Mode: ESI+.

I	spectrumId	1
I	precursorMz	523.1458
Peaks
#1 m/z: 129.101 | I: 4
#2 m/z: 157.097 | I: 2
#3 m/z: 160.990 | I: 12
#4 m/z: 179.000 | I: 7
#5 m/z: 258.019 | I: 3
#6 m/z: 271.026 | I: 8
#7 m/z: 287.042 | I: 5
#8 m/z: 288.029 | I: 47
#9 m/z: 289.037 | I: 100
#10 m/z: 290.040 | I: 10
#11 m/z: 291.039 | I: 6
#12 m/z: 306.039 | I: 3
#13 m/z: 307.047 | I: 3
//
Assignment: Formula candidates: C22H27N4O9S+ 0.10. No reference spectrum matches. Retention time: 232 s.

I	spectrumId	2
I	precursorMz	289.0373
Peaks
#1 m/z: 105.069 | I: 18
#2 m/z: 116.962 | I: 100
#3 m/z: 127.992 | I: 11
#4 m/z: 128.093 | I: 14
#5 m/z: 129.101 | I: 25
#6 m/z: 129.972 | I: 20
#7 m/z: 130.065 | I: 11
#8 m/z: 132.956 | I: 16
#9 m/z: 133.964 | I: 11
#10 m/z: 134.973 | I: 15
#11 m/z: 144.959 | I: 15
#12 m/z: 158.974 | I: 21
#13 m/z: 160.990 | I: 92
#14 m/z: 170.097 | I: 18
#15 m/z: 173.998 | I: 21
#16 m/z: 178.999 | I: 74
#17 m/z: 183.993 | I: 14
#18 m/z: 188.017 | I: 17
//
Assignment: No confident formula. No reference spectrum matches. Retention time: 233 s.

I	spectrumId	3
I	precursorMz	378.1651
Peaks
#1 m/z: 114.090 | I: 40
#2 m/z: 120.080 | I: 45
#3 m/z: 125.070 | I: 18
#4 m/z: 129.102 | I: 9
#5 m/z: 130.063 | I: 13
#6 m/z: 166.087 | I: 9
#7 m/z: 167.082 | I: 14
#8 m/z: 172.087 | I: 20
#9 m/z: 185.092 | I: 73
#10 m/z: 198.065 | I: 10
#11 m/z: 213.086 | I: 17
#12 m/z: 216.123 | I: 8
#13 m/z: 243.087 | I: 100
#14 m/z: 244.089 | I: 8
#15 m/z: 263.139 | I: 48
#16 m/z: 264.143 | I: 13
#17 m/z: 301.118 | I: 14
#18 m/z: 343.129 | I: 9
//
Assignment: Formula candidates: C18H24N3O6+ 0.09. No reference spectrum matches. Retention time: 240 s.

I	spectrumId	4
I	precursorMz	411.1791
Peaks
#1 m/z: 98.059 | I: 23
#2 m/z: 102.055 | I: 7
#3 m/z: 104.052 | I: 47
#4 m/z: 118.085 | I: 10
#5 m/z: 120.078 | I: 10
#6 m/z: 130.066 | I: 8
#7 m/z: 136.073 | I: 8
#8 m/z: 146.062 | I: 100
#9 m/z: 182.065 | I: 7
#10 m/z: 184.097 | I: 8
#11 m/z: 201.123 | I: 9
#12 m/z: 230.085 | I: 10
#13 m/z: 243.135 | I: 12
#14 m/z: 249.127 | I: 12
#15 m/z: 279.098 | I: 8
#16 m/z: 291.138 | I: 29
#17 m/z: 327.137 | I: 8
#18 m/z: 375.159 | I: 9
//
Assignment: Ion C16H31N2O8S+, likely [M+H]+ of C16H30N2O8S; structure open. Retention time: 246 s.
Assigned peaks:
  375.159: C16H27N2O6S+
  327.137: C15H23N2O4S+
  291.138: C12H23N2O4S+
  249.127: C10H21N2O3S+
  243.135: C11H19N2O4+
  201.123: C9H17N2O3+
  184.097: C9H14NO3+
  182.065: C5H12NO6+
  146.062: C6H12NOS+
  130.066: C9H8N+
  120.078: C8H10N+
  118.085: C5H12NO2+
  104.052: C4H10NS+
  102.055: C4H8NO2+
  98.059: C5H8NO+

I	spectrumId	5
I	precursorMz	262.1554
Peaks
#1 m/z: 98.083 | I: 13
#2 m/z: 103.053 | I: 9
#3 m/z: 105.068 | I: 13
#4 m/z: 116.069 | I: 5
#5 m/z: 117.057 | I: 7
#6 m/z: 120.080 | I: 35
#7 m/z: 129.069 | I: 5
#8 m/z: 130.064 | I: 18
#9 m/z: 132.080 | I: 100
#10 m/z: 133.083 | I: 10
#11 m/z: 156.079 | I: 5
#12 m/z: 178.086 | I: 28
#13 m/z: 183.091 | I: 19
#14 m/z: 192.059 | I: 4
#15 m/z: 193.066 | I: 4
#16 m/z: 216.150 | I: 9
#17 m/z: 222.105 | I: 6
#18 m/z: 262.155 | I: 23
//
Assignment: Formula candidates: C19H20N+ 0.41; C14H20N3O2+ 0.20. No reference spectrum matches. Retention time: 255 s.

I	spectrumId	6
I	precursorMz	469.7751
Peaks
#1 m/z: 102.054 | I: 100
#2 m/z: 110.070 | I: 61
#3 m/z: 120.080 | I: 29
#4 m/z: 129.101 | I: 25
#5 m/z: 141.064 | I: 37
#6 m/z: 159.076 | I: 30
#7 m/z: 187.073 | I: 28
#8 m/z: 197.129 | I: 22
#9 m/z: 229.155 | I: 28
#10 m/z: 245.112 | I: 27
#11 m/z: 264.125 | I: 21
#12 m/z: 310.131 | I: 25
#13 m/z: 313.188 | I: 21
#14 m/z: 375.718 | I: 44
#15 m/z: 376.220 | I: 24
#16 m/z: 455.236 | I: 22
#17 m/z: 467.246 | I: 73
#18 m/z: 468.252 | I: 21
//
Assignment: By mass alone: 102.054 C4H8NO2+. No confident formula. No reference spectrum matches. Retention time: 259 s.

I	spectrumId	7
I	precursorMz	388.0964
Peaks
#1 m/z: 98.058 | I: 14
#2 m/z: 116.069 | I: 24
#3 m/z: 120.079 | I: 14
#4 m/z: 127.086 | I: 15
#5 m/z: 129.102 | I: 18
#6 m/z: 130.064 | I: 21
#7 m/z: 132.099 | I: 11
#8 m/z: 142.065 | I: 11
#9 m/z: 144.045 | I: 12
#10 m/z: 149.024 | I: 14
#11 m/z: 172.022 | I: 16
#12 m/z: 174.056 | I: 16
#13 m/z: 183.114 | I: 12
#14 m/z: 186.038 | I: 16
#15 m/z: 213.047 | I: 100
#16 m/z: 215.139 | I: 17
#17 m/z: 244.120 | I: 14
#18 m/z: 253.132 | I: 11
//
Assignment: By mass alone: 116.069 C5H10NO2+. Formula candidates: C15H22N3O5S2+ 0.11. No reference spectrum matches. Retention time: 261 s.

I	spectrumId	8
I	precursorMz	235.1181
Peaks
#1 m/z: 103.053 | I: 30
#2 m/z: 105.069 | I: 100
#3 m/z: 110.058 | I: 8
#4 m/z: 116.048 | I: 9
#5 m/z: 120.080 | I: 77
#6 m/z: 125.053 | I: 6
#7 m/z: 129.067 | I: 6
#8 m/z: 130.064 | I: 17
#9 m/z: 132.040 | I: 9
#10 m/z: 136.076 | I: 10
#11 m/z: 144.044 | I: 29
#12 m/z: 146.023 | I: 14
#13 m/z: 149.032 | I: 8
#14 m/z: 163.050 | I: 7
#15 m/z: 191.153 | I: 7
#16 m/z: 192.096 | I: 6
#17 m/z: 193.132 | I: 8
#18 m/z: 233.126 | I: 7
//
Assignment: Formula candidates: C11H15N4O2+ 0.52. Assuming C11H15N4O2+: fragment formulas: 163.050 C8H7N2O2+, 149.032 C7H5N2O2+, 144.044 C9H6NO+, 136.076 C8H10NO+, 130.064 C9H8N+, 129.067 C5H9N2O2+, 120.080 C8H10N+, 116.048 C8H6N+, 110.058 C6H8NO+, 105.069 C8H9+, 103.053 C8H7+. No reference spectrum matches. Retention time: 293 s.

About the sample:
Organism or sample type: Photorhabdus or Xenorhabdus
Instrument: impact
Preparation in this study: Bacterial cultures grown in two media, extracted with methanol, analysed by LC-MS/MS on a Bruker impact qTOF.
Material: bacterial culture extract
Method: Bruker impact qTOF LC-MS/MS
Extract: methanol
Title: PhotoXeno Thai screen
Accession: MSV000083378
